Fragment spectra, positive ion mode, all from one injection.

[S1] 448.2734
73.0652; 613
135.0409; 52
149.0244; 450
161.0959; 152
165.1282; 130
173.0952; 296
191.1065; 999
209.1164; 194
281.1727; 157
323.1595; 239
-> Tentative composition C25H38NO6+. Confidence 0.66. Retention 12.2 min.
Peaks: 73.0652 C4H9O+; 161.0959 C11H13O+; 165.1282 C11H17O+; 173.0952 C12H13O+; 191.1065 C12H15O2+; 209.1164 C12H17O3+; 281.1727 C16H25O4+
Possible structures for C25H34O6 [M+NH4]+ (probability): Budesonide, CCCC1OC2CC3C4CCC5=CC(=O)C=CC5(C)C4C(O)CC3(C)C2(C(=O)CO)O1 0.14; none of these 0.86

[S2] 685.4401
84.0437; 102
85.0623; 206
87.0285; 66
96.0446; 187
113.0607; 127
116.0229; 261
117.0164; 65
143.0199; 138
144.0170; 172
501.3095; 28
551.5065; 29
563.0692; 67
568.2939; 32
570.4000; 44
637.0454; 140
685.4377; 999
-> Tentative composition C42H63NaO4P+. Another ion of the same compound would help confirm this. Retention 12.2 min.

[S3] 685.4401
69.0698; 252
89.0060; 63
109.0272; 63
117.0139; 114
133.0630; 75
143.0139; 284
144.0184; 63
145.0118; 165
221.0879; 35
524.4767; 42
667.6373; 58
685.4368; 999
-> Tentative composition C42H63NaO4P+. Another ion of the same compound would help confirm this. Retention 12.5 min.

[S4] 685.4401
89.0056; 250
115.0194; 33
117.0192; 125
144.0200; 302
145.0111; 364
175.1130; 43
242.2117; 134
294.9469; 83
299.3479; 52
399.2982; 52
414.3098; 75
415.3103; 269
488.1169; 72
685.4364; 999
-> Tentative composition C42H63NaO4P+. Another ion of the same compound would help confirm this. Retention 12.5 min.

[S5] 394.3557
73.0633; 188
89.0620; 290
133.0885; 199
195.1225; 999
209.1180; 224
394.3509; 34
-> C21H48NO5+; most likely C21H44O5 as [M+NH4]+. No structure assigned. Confidence 0.71. Retention 12.7 min.
Peaks: 195.1225 C8H19O5+; 394.3509 C21H48NO5+ (precursor)
Possible structures for C21H44O5 [M+NH4]+ (probability): 2-[2-[2-(2-tridecoxyethoxy)ethoxy]ethoxy]ethanol, CCCCCCCCCCCCCOCCOCCOCCOCCO 0.30; none of these 0.70

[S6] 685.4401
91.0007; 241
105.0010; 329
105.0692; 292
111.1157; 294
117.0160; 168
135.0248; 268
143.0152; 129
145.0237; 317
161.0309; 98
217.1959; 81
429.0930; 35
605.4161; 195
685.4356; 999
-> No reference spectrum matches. No confident formula. Small ions: 111.1157 C8H15+, 105.0692 C8H9+. Retention 12.8 min.

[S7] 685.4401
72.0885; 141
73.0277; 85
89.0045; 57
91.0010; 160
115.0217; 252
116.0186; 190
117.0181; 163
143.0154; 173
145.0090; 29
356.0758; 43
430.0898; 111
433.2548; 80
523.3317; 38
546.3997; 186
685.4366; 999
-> Tentative composition C42H63NaO4P+. Another ion of the same compound would help confirm this. Retention 13.1 min.

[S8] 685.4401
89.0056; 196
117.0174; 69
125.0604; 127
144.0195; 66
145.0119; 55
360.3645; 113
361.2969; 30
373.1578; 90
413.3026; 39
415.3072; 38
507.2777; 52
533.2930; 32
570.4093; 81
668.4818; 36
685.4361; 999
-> Tentative composition C42H63NaO4P+. Another ion of the same compound would help confirm this. Retention 13.1 min.

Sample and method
Instrument: 6560 Q-TOF LC/MS
Study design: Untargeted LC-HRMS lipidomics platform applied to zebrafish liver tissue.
Run type: pooled QC
Data set: Lipidomics of zebrafish liver tissues
